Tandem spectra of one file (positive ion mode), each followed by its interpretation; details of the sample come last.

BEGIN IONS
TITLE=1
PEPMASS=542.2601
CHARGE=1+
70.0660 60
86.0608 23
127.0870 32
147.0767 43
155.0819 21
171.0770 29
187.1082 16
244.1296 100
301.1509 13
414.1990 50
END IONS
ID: Ion formula probably C22H36N7O9+. (p = 0.56). Elutes at 0.9 min.
Assigned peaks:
  m/z 414.1990 C17H28N5O7+
  m/z 244.1296 C10H18N3O4+
  m/z 187.1082 C8H15N2O3+
  m/z 171.0770 C7H11N2O3+
  m/z 155.0819 C7H11N2O2+
  m/z 147.0767 C5H11N2O3+
  m/z 127.0870 C6H11N2O+
  m/z 86.0608 C4H8NO+
  m/z 70.0660 C4H8N+

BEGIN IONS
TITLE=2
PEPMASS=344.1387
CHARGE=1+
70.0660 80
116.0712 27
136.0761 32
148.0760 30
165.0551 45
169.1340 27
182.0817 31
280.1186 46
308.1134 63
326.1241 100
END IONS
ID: Low-mass fragments fit 169.1340 C9H17N2O+, 136.0761 C8H10NO+, 116.0712 C5H10NO2+, 70.0660 C4H8N+. Often a marker: 136.0761 (tyrosine immonium), 70.0660 (proline immonium); isomers are possible. Formula: undetermined. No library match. Elutes at 0.9 min.

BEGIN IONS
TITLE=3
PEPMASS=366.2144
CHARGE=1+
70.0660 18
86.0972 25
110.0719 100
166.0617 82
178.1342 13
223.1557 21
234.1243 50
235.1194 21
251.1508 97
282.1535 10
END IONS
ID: [M+H]+ of C17H27N5O4; a weak lead is CC(C)CC(N)C(=O)NC(Cc1cnc[nH]1)C(=O)N1CCCC1C(=O)O or something close to it. (p = 0.53). Elutes at 0.9 min.
Possible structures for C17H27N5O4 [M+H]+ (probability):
  0.39 CC(C)CC(N)C(=O)NC(Cc1cnc[nH]1)C(=O)N1CCCC1C(=O)O
  0.17 CCC(C)C(N)C(=O)NC(Cc1cnc[nH]1)C(=O)N1CCCC1C(=O)O
  0.44 none of these
Assigned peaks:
  m/z 251.1508 C12H19N4O2+
  m/z 235.1194 C11H15N4O2+
  m/z 234.1243 C12H16N3O2+
  m/z 223.1557 C11H19N4O+
  m/z 178.1342 C10H16N3+
  m/z 166.0617 C7H8N3O2+
  m/z 110.0719 C5H8N3+
  m/z 86.0972 C5H12N+
  m/z 70.0660 C4H8N+

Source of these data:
Sample origin: Akkermansia muciniphila
Acquired on: Q Exactive
Strain: ATCC BAA-835
Method: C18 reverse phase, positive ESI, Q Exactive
Treatment: no chemical mixture (control)
Time: 0 h
Extract: methanol-water 1:1
Data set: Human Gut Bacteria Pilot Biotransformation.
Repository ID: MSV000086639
